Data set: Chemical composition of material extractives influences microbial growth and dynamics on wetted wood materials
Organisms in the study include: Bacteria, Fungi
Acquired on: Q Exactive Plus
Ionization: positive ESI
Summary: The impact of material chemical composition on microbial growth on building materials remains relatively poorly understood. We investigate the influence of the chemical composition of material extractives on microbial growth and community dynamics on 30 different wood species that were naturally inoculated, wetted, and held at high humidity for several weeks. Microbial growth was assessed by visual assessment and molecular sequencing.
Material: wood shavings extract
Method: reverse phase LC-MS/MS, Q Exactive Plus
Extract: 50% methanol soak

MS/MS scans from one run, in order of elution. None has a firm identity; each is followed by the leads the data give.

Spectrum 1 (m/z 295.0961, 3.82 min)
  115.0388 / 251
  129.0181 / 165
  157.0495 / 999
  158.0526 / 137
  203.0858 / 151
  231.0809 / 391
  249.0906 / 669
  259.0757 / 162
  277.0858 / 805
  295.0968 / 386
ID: Ion C18H15O4+, likely [M+H]+ of C18H14O4; structure open.
Ranked candidates for C18H14O4 [M+H]+: 3,6-diphenylbenzene-1,2,4,5-tetrol, Oc1c(O)c(-c2ccccc2)c(O)c(O)c1-c1ccccc1, p=39% | O=C(O)C1C2c3ccccc3C(c3ccccc32)C1C(=O)O, p=16% | 4-[4-(3,4-dihydroxyphenyl)phenyl]benzene-1,2-diol, Oc1ccc(-c2ccc(-c3ccc(O)c(O)c3)cc2)cc1O, p=3% | other, p=42%
Annotated peaks: m/z 115.0388 C5H7O3+ loss of C13H8O | m/z 129.0181 C5H5O4+ loss of C13H10 | m/z 157.0495 C7H9O4+ loss of C11H6 | m/z 203.0858 C16H11+ loss of C2H4O4 | m/z 231.0809 C17H11O+ loss of CH2O2 + H2O | m/z 249.0906 C17H13O2+ loss of CH2O2 | m/z 259.0757 C18H11O2+ loss of 2 H2O | m/z 277.0858 C18H13O3+ loss of H2O | m/z 295.0968 C18H15O4+ precursor

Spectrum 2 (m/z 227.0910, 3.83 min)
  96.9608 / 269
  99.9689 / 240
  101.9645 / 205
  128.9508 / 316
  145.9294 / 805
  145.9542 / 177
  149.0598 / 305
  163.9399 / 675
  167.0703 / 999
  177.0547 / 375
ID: Ion C11H15O5+, likely [M+H]+ of C11H14O5; structure open. Some main peaks are unassigned, so the spectrum may be mixed.

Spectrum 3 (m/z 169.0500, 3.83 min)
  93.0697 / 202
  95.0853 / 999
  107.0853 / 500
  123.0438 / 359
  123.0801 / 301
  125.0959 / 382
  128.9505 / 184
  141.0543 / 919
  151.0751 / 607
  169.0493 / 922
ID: Ion formula C8H9O4+; adduct and structure open.

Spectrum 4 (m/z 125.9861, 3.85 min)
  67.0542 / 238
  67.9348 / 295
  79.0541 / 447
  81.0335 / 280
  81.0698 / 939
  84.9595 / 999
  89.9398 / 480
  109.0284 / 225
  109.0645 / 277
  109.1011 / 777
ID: No confident match or formula.

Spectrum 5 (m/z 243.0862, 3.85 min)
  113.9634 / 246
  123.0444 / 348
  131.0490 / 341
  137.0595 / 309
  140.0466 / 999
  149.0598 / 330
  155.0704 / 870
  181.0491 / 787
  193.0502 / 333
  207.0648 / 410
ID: Ion C11H15O6+, likely [M+H]+ of C11H14O6; structure open. A better scan would help confirm this.
Ranked candidates for C11H14O6 [M+H]+: 2,3-dihydroxy-1-(4-hydroxy-3,5-dimethoxyphenyl)propan-1-one, COc1cc(C(=O)C(O)CO)cc(OC)c1O, p=28% | other, p=72%
Annotated peaks: m/z 123.0444 C7H7O2+ loss of C4H8O4 | m/z 131.0490 C9H7O+ loss of C2H8O5 | m/z 137.0595 C8H9O2+ loss of C3H6O4 | m/z 149.0598 C9H9O2+ loss of C2H6O4 | m/z 155.0704 C8H11O3+ loss of C3H4O3 | m/z 181.0491 C9H9O4+ loss of C2H6O2 | m/z 193.0502 C10H9O4+ loss of CH6O2 | m/z 207.0648 C11H11O4+ loss of 2 H2O

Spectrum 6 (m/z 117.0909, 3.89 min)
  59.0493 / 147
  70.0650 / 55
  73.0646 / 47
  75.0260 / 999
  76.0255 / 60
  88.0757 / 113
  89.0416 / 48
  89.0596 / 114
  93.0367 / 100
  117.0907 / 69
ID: Ion formula C6H13O2+; adduct and structure open. A better scan would help confirm this. Some main peaks are unassigned, so the spectrum may be mixed.

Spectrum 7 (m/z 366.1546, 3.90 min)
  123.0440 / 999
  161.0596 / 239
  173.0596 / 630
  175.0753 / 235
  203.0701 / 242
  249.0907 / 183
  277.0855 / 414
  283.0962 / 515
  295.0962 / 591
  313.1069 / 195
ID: [M+NH4]+ of C18H20O7; a weak lead is 3,3'-bisdemethyltanegool, OCC1C(c2ccc(O)c(O)c2)OCC1C(O)c1ccc(O)c(O)c1 or something close to it.
Ranked candidates for C18H20O7 [M+NH4]+: 3,3'-bisdemethyltanegool, OCC1C(c2ccc(O)c(O)c2)OCC1C(O)c1ccc(O)c(O)c1, p=29% | other, p=71%
Annotated peaks: m/z 123.0440 C7H7O2+ | m/z 161.0596 C10H9O2+ | m/z 173.0596 C11H9O2+ loss of C7H15NO5 | m/z 175.0753 C11H11O2+ loss of C7H13NO5 | m/z 203.0701 C12H11O3+ loss of C6H13NO4 | m/z 249.0907 C17H13O2+ loss of CH11NO5 | m/z 277.0855 C18H13O3+ loss of H11NO4 | m/z 283.0962 C17H15O4+ loss of CH9NO3 | m/z 295.0962 C18H15O4+ loss of H9NO3 | m/z 313.1069 C18H17O5+ loss of 2 H2O + NH3

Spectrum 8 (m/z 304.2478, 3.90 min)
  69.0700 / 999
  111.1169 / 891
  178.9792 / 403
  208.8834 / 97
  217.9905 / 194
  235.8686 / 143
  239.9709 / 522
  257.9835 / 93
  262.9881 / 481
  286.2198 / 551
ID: Ion C16H34NO4+, likely [M+NH4]+ of C16H30O4; structure open. Some main peaks are unassigned, so the spectrum may be mixed.

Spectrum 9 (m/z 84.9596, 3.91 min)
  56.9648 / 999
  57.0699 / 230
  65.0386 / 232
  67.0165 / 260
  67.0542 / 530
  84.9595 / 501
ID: Precursor loses CO to 56.9648.

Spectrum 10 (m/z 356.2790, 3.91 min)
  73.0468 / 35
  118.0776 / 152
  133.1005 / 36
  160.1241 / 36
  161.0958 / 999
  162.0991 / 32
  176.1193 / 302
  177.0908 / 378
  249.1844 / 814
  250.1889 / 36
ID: Tentatively 1,4-bis(2-tert-butylperoxypropan-2-yl)benzene, CC(C)(C)OOC(C)(C)c1ccc(C(C)(C)OOC(C)(C)C)cc1 (C20H34O4, [M+NH4]+).
Ranked candidates for C20H34O4 [M+NH4]+: 1,4-bis(2-tert-butylperoxypropan-2-yl)benzene, CC(C)(C)OOC(C)(C)c1ccc(C(C)(C)OOC(C)(C)C)cc1, p=57% | other, p=43%
Annotated peaks: m/z 161.0958 C11H13O+ loss of C9H25NO3 | m/z 177.0908 C11H13O2+ loss of C9H25NO2

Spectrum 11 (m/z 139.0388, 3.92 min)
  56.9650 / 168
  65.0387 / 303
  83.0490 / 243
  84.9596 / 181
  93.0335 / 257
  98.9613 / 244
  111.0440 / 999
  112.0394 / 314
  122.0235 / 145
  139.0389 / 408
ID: Ion C7H7O3+, likely [M+H]+ of C7H6O3; structure open.
Annotated peaks: m/z 65.0387 C5H5+ loss of C2H2O3 | m/z 83.0490 C5H7O+ loss of C2O2 | m/z 93.0335 C6H5O+ loss of CH2O2 | m/z 111.0440 C6H7O2+ loss of CO | m/z 139.0389 C7H7O3+ precursor

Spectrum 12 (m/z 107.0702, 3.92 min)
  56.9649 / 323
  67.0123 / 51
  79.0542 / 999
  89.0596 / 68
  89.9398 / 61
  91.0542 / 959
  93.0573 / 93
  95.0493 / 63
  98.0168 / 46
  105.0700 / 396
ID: Ion formula C4H11O3+; adduct and structure open. Some main peaks are unassigned, so the spectrum may be mixed.

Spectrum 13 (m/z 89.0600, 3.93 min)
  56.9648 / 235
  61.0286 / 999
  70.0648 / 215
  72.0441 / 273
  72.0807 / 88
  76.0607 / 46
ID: Precursor loses C2H4 to 61.0286. Low-mass fragments fit 61.0286 C2H5O2+.

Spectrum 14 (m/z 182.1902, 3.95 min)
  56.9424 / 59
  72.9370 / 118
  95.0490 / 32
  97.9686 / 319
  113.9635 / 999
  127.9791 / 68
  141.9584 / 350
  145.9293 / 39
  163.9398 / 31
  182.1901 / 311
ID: Best ion formula, uncertain: C12H24N+. This ion alone may not settle the call. Some main peaks are unassigned, so the spectrum may be mixed.

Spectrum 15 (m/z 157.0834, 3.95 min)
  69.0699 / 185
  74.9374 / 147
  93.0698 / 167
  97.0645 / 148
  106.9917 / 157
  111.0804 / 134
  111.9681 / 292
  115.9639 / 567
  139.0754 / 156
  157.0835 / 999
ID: Best ion formula, uncertain: C6H14NaO3+. A better scan would help confirm this. Some main peaks are unassigned, so the spectrum may be mixed.

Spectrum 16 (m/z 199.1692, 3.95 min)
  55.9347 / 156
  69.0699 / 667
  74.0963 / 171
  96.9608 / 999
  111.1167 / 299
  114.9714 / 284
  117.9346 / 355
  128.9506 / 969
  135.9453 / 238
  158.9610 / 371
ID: Best ion formula, uncertain: C12H23O2+. Some main peaks are unassigned, so the spectrum may be mixed.

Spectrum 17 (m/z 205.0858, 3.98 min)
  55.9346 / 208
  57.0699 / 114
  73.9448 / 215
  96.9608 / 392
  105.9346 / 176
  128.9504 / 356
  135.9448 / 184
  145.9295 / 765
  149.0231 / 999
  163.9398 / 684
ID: Tentatively Monobutyl phthalate, CCCCOC(=O)c1ccccc1C(=O)O (C12H14O4, [M+H-H2O]+). Some main peaks are unassigned, so the spectrum may be mixed.

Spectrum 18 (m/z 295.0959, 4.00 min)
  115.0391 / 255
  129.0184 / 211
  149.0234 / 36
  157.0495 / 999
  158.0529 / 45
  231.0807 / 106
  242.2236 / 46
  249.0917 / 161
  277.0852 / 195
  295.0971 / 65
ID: Best ion formula, uncertain: C18H15O4+. A better scan would help confirm this.
Annotated peaks: m/z 115.0391 C5H7O3+ loss of C13H8O | m/z 129.0184 C5H5O4+ loss of C13H10 | m/z 157.0495 C7H9O4+ loss of C11H6 | m/z 231.0807 C17H11O+ loss of CH2O2 + H2O | m/z 249.0917 C17H13O2+ loss of CH2O2 | m/z 277.0852 C18H13O3+ loss of H2O | m/z 295.0971 C18H15O4+ precursor

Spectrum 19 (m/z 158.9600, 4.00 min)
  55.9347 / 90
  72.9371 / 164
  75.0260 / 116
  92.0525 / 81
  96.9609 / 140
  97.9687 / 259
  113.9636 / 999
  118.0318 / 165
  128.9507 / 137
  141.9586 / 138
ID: Reads as inorganic or metal-containing ion.

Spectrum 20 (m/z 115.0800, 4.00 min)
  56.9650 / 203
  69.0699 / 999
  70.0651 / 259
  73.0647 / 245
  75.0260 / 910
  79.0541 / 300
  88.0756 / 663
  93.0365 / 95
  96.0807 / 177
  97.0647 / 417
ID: Unassigned.

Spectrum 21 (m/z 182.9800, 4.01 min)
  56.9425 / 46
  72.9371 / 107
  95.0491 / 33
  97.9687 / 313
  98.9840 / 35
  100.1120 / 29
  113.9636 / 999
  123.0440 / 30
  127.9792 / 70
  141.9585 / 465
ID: Reads as inorganic or metal-containing ion.

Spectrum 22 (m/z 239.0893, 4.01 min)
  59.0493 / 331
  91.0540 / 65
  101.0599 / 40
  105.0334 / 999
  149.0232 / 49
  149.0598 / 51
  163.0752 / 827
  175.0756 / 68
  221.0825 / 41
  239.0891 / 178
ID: Tentatively Lactone G (AA-DEG), O=C1CCCCC(=O)OCCOCCO1 (C10H16O5, [M+Na]+). This ion alone may not settle the call.
Annotated peaks: m/z 59.0493 C3H7O+ loss of C7H9NaO4 | m/z 91.0540 C7H7+ loss of C3H9NaO5 | m/z 105.0334 C7H5O+ loss of C3H11NaO4 | m/z 149.0598 C9H9O2+ loss of CH7NaO3 | m/z 163.0752 C10H11O2+ loss of H5NaO3 | m/z 239.0891 C10H16NaO5+ precursor

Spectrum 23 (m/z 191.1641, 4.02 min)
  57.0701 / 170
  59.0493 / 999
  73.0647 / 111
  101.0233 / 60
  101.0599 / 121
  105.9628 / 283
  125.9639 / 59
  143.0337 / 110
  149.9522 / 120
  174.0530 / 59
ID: Ion C10H23O3+, likely [M+H]+ of C10H22O3; structure open.
Ranked candidates for C10H22O3 [M+H]+: 1-(1-butoxypropan-2-yloxy)propan-2-ol, CCCCOCC(C)OCC(C)O, p=18% | 2-(2-butoxypropoxy)propan-1-ol, CCCCOC(C)COC(C)CO, p=5% | other, p=77%
Annotated peaks: m/z 57.0701 C4H9+ loss of C6H14O3 | m/z 59.0493 C3H7O+ loss of C7H16O2 | m/z 73.0647 C4H9O+ loss of C6H14O2 | m/z 101.0599 C5H9O2+ loss of C5H14O

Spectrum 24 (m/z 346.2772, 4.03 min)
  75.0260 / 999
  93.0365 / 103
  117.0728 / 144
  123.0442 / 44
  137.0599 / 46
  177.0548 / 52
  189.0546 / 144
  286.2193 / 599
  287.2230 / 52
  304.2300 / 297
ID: Tentative formulas, best first: C19H40NO2S+, score 0.11. Precursor loses C3H6 to 304.2300.

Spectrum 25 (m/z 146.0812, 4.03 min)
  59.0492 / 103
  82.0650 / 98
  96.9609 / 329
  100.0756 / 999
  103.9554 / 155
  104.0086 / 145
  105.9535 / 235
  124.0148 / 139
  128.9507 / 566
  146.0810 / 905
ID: Ion C6H12NO3+, likely [M+H]+ of C6H11NO3; structure open.

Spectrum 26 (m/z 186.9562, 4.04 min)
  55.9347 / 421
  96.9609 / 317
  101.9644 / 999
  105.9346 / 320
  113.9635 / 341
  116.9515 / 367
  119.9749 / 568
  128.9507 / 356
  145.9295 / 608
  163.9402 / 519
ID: Reads as inorganic or metal-containing ion.

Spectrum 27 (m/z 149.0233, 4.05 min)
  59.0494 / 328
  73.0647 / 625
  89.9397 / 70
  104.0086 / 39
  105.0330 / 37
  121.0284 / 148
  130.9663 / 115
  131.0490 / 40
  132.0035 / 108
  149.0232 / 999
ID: Best ion formula, uncertain: C8H5O3+. A better scan would help confirm this.

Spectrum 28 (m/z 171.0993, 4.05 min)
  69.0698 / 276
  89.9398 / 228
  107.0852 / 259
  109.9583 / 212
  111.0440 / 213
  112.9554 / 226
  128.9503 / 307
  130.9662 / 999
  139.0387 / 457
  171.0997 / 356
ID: Low-mass fragments fit 107.0852 C8H11+.

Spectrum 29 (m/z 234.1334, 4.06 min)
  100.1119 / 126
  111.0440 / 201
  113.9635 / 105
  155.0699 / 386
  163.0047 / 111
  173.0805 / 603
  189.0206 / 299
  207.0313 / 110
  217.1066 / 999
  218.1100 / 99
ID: Tentatively Lactone G (AA-DEG), O=C1CCCCC(=O)OCCOCCO1 (C10H16O5, [M+NH4]+).
Ranked candidates for C10H16O5 [M+NH4]+: Lactone G (AA-DEG), O=C1CCCCC(=O)OCCOCCO1, p=53% | other, p=47%
Annotated peaks: m/z 111.0440 C6H7O2+ loss of C4H13NO3 | m/z 155.0699 C8H11O3+ loss of C2H9NO2 | m/z 173.0805 C8H13O4+ loss of C2H7NO | m/z 217.1066 C10H17O5+ loss of NH3

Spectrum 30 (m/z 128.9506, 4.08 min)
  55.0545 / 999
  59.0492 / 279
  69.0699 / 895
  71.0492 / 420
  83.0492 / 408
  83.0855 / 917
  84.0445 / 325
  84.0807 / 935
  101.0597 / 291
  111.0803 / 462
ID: Not annotated.

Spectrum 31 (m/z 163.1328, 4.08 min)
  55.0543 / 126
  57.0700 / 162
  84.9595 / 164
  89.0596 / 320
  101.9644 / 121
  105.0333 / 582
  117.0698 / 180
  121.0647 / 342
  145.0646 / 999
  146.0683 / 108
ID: Ion C8H19O3+, likely [M+H]+ of C8H18O3; structure open. Some main peaks are unassigned, so the spectrum may be mixed.

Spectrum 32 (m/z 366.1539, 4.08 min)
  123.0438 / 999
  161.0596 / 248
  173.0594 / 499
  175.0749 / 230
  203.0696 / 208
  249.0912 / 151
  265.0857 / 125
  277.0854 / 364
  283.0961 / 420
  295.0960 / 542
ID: [M+NH4]+ of C18H20O7; a weak lead is 3,3'-bisdemethyltanegool, OCC1C(c2ccc(O)c(O)c2)OCC1C(O)c1ccc(O)c(O)c1 or something close to it.
Ranked candidates for C18H20O7 [M+NH4]+: 3,3'-bisdemethyltanegool, OCC1C(c2ccc(O)c(O)c2)OCC1C(O)c1ccc(O)c(O)c1, p=29% | other, p=71%
Annotated peaks: m/z 123.0438 C7H7O2+ | m/z 161.0596 C10H9O2+ | m/z 173.0594 C11H9O2+ loss of C7H15NO5 | m/z 175.0749 C11H11O2+ loss of C7H13NO5 | m/z 203.0696 C12H11O3+ loss of C6H13NO4 | m/z 249.0912 C17H13O2+ loss of CH11NO5 | m/z 265.0857 C17H13O3+ loss of CH11NO4 | m/z 277.0854 C18H13O3+ loss of H11NO4 | m/z 283.0961 C17H15O4+ loss of CH9NO3 | m/z 295.0960 C18H15O4+ loss of H9NO3

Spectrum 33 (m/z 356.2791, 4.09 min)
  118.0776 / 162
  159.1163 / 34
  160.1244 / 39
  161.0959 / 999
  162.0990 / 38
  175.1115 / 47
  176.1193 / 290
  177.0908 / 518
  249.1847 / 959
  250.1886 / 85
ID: Tentatively 1,4-bis(2-tert-butylperoxypropan-2-yl)benzene, CC(C)(C)OOC(C)(C)c1ccc(C(C)(C)OOC(C)(C)C)cc1 (C20H34O4, [M+NH4]+).
Ranked candidates for C20H34O4 [M+NH4]+: 1,4-bis(2-tert-butylperoxypropan-2-yl)benzene, CC(C)(C)OOC(C)(C)c1ccc(C(C)(C)OOC(C)(C)C)cc1, p=57% | other, p=43%
Annotated peaks: m/z 161.0959 C11H13O+ loss of C9H25NO3 | m/z 175.1115 C12H15O+ loss of C8H23NO3 | m/z 177.0908 C11H13O2+ loss of C9H25NO2

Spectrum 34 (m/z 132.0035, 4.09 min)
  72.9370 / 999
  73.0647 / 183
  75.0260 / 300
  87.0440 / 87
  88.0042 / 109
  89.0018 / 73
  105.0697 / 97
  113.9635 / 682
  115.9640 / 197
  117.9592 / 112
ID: Unknown.
